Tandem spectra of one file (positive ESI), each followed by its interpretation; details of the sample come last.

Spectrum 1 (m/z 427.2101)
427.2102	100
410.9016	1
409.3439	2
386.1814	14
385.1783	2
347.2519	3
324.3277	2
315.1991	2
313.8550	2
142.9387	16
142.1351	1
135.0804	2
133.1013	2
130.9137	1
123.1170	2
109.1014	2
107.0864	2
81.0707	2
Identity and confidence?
By mass alone: 135.0804 C9H11O+, 123.1170 C9H15+, 109.1014 C8H13+. Formula: undetermined. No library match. It comes off at 730 s.

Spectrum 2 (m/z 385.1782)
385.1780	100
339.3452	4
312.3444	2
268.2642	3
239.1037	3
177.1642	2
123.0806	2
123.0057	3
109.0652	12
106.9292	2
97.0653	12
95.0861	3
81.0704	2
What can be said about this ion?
By mass alone: 123.0806 C8H11O+, 109.0652 C7H9O+, 97.0653 C6H9O+, 95.0861 C7H11+, 81.0704 C6H9+. Formula: undetermined. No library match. It comes off at 732 s.

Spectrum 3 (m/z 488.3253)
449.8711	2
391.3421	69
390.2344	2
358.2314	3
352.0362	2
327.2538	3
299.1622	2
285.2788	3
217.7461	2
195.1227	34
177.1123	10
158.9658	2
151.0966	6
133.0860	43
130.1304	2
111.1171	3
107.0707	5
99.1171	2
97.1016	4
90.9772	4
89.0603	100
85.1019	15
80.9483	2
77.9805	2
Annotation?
[M+NH4]+ of C22H46O8S; probably CCCCCCCCCCCCCCOCCOCCOCCOCCOS(=O)(=O)O or a near isomer. Likely class: Organic sulfuric acids and derivatives. Estimated probability 0.74. It comes off at 737 s.
Peak assignments: 85.1019 C6H13+; 89.0603 C4H9O2+; 107.0707 C4H11O3+; 151.0966 C6H15O4+; 177.1123 C8H17O4+; 195.1227 C8H19O5+; 391.3421 C22H47O5+ loss of H3NO3S
Possible structures for C22H46O8S [M+NH4]+ (probability): CCCCCCCCCCCCCCOCCOCCOCCOCCOS(=O)(=O)O: 74%; something else: 26%

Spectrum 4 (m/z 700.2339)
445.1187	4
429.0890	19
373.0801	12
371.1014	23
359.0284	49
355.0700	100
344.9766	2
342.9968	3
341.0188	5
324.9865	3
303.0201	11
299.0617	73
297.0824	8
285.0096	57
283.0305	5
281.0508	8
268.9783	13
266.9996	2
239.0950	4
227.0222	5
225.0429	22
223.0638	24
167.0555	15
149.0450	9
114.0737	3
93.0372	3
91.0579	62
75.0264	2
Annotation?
Reads as siloxane background ion. Estimated probability 0.95. It comes off at 739 s.

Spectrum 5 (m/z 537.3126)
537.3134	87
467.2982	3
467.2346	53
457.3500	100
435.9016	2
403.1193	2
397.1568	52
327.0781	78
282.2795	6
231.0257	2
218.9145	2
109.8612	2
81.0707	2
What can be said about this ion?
C33H46O4P+; most likely C33H45O4P as [M+H]+. No structure assigned. Likely class: Organic phosphoric acids and derivatives. Estimated probability 0.77. It comes off at 742 s.
Peak assignments: 327.0781 C18H16O4P+; 397.1568 C23H26O4P+ loss of C10H20; 467.2346 C28H36O4P+ loss of C5H10; 537.3134 C33H46O4P+ (precursor)
Possible structures for C33H45O4P [M+H]+ (probability): tris[4-(2-methylbutan-2-yl)phenyl] phosphate, CCC(C)(C)c1ccc(OP(=O)(Oc2ccc(C(C)(C)CC)cc2)Oc2ccc(C(C)(C)CC)cc2)cc1: 49%; tris[2-(2-methylbutan-2-yl)phenyl] phosphate, CCC(C)(C)c1ccccc1OP(=O)(Oc1ccccc1C(C)(C)CC)Oc1ccccc1C(C)(C)CC: 3%; tris(4-pentan-3-ylphenyl) phosphate, CCC(CC)c1ccc(OP(=O)(Oc2ccc(C(CC)CC)cc2)Oc2ccc(C(CC)CC)cc2)cc1: 3%; something else: 45%

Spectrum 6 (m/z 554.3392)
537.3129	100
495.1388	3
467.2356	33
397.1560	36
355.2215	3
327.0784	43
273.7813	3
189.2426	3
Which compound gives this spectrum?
Ion formula probably C33H49NO4P+. Estimated probability 0.73. It comes off at 742 s.
Peak assignments: 327.0784 C18H16O4P+; 467.2356 C28H36O4P+ loss of C5H13N; 537.3129 C33H46O4P+ loss of NH3
Possible structures for C33H45O4P [M+NH4]+ (probability): tris[4-(2-methylbutan-2-yl)phenyl] phosphate, CCC(C)(C)c1ccc(OP(=O)(Oc2ccc(C(C)(C)CC)cc2)Oc2ccc(C(C)(C)CC)cc2)cc1: 46%; tris(4-pentylphenyl) phosphate, CCCCCc1ccc(OP(=O)(Oc2ccc(CCCCC)cc2)Oc2ccc(CCCCC)cc2)cc1: 5%; something else: 49%

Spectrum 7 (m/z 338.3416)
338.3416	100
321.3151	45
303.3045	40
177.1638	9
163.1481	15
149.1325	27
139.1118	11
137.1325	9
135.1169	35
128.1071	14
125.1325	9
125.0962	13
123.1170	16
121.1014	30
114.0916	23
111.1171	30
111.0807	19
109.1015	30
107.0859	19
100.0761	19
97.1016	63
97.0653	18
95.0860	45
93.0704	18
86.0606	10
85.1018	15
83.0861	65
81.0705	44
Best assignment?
C22H44NO+; most likely C22H43NO as [M+H]+. No structure assigned. Likely class: Fatty Acyls. Estimated probability 0.98. It comes off at 746 s.
Peak assignments: 81.0705 C6H9+; 83.0861 C6H11+; 85.1018 C6H13+; 86.0606 C4H8NO+; 93.0704 C7H9+; 95.0860 C7H11+; 97.0653 C6H9O+; 97.1016 C7H13+; 100.0761 C5H10NO+; 107.0859 C8H11+; 109.1015 C8H13+; 111.0807 C7H11O+; 111.1171 C8H15+; 114.0916 C6H12NO+; 123.1170 C9H15+; 125.0962 C8H13O+; 125.1325 C9H17+; 128.1071 C7H14NO+; 135.1169 C10H15+; 137.1325 C10H17+; 139.1118 C9H15O+ loss of C13H29N; 149.1325 C11H17+ loss of C11H27NO; 163.1481 C12H19+ loss of C10H25NO; 177.1638 C13H21+ loss of C9H23NO; 338.3416 C22H44NO+ (precursor)

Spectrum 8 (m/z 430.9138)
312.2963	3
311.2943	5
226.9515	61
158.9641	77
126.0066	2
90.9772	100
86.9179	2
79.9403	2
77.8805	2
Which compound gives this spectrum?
Probably not a sample metabolite as such: salt cluster ion, C6H6O12Na7+. Estimated probability 0.84. It comes off at 748 s.

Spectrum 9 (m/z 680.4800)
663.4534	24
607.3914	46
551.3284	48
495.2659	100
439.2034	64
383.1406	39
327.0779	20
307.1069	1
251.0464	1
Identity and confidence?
Likely Tris(2,4-di-tert-butylphenyl)phosphate, CC(C)(C)c1ccc(OP(=O)(Oc2ccc(C(C)(C)C)cc2C(C)(C)C)Oc2ccc(C(C)(C)C)cc2C(C)(C)C)c(C(C)(C)C)c1 (C42H63O4P, [M+NH4]+). Likely class: Organic phosphoric acids and derivatives. Estimated probability 0.84. It comes off at 750 s.
Peak assignments: 439.2034 C26H32O4P+; 495.2659 C30H40O4P+ loss of C12H27N; 607.3914 C38H56O4P+ loss of C4H11N
Possible structures for C42H63O4P [M+NH4]+ (probability): Tris(2,4-di-tert-butylphenyl)phosphate, CC(C)(C)c1ccc(OP(=O)(Oc2ccc(C(C)(C)C)cc2C(C)(C)C)Oc2ccc(C(C)(C)C)cc2C(C)(C)C)c(C(C)(C)C)c1: 84%; something else: 16%

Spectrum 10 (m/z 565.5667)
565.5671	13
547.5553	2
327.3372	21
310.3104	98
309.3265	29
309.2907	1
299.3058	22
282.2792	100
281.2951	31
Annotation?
[M+H]+ of C36H72N2O2; probably N-[2-(hexadecanoylamino)ethyl]octadecanamide, CCCCCCCCCCCCCCCCCC(=O)NCCNC(=O)CCCCCCCCCCCCCCC or a near isomer. Likely class: Fatty Acyls. Estimated probability 0.73. It comes off at 757 s.
Peak assignments: 281.2951 C18H37N2+; 282.2792 C18H36NO+; 299.3058 C18H39N2O+; 309.3265 C20H41N2+; 310.3104 C20H40NO+; 327.3372 C20H43N2O+; 565.5671 C36H73N2O2+ (precursor)
Possible structures for C36H72N2O2 [M+H]+ (probability): N-[2-(hexadecanoylamino)ethyl]octadecanamide, CCCCCCCCCCCCCCCCCC(=O)NCCNC(=O)CCCCCCCCCCCCCCC: 73%; something else: 27%

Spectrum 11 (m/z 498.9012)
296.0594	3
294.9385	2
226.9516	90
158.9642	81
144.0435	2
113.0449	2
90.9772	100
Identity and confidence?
Probably not a sample metabolite as such: salt cluster ion, C7H3O10F6Na6+. Estimated probability 0.96. It comes off at 763 s.

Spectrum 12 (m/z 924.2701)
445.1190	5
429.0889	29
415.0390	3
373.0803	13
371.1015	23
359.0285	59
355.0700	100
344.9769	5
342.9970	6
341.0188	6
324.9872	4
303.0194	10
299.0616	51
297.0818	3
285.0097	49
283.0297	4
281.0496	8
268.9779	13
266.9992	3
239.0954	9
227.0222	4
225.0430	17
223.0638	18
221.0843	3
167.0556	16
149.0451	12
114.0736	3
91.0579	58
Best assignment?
Reads as siloxane background ion. Estimated probability 0.95. It comes off at 768 s.

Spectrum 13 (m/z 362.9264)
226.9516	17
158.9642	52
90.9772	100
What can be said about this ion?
Probably not a sample metabolite as such: salt cluster ion, C5H5O10Na6+. Estimated probability 0.94. It comes off at 769 s.

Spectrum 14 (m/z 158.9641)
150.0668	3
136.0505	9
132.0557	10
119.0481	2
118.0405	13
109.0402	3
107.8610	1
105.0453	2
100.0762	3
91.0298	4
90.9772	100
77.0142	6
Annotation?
Formula: undetermined. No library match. It comes off at 772 s.

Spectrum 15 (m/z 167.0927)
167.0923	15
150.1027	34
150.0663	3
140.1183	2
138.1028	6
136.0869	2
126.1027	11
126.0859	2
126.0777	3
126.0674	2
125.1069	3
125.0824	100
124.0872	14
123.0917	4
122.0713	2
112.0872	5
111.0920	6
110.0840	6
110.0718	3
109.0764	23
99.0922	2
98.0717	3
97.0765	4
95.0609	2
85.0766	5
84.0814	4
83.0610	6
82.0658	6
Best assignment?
C7H11N4O+; most likely C7H10N4O as [M+H]+. No structure assigned. Likely class: Organonitrogen compounds. Estimated probability 0.89. It comes off at 777 s.
Peak assignments: 82.0658 C5H8N+ loss of C2H3N3O; 83.0610 C4H7N2+ loss of C3H4N2O; 85.0766 C4H9N2+ loss of C3H2N2O; 97.0765 C5H9N2+ loss of C2H2N2O; 109.0764 C6H9N2+ loss of CH2N2O; 111.0920 C6H11N2+ loss of CN2O; 112.0872 C5H10N3+ loss of C2HNO; 124.0872 C6H10N3+ loss of HNCO; 125.0824 C5H9N4+ loss of C2H2O; 167.0923 C7H11N4O+ (precursor)
Possible structures for C7H10N4O [M+H]+ (probability): CC(=O)Nc1nc(C)nc(C)n1 (in silico): 9%; CC(=O)Nc1nnc(C)c(C)n1 (in silico): 5%; N-(4-amino-2-methylpyrimidin-5-yl)acetamide, CC(=O)Nc1cnc(C)nc1N: 4%; something else: 82%

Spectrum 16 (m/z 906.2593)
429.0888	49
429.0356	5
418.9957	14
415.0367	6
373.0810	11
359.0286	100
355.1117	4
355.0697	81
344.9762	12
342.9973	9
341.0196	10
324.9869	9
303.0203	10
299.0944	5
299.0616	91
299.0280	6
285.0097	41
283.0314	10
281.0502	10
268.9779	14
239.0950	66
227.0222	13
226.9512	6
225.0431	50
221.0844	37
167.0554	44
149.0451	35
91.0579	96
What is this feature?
Reads as siloxane background ion. Estimated probability 0.95. It comes off at 779 s.

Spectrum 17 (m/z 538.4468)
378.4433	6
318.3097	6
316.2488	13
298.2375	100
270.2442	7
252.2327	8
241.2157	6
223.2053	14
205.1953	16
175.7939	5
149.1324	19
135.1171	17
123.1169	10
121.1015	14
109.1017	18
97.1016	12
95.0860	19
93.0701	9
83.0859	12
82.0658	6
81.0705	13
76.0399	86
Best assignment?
Composition C32H60NO5+; not identified further. Likely class: Carboxylic acids and derivatives. Estimated probability 1.00. It comes off at 783 s.
Peak assignments: 76.0399 C2H6NO2+; 81.0705 C6H9+; 82.0658 C5H8N+; 83.0859 C6H11+; 93.0701 C7H9+; 95.0860 C7H11+; 97.1016 C7H13+; 109.1017 C8H13+; 123.1169 C9H15+; 135.1171 C10H15+; 149.1324 C11H17+; 205.1953 C15H25+; 223.2053 C15H27O+; 252.2327 C16H30NO+; 270.2442 C16H32NO2+; 316.2488 C17H34NO4+

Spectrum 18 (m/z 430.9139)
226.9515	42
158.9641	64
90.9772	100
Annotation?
Probably not a sample metabolite as such: salt cluster ion, C6H6O12Na7+. Estimated probability 0.84. It comes off at 783 s.

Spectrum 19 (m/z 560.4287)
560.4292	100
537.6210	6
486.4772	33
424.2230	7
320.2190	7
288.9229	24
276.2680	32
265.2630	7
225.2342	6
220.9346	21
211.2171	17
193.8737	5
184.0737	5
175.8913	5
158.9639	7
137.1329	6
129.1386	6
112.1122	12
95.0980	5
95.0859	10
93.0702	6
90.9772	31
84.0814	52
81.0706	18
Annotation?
Composition C32H59NNaO5+; not identified further. This ion alone may not settle the call. It comes off at 783 s.

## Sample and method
Source given for the study: environmental samples
Mass spectrometer: Q Exactive
Preparation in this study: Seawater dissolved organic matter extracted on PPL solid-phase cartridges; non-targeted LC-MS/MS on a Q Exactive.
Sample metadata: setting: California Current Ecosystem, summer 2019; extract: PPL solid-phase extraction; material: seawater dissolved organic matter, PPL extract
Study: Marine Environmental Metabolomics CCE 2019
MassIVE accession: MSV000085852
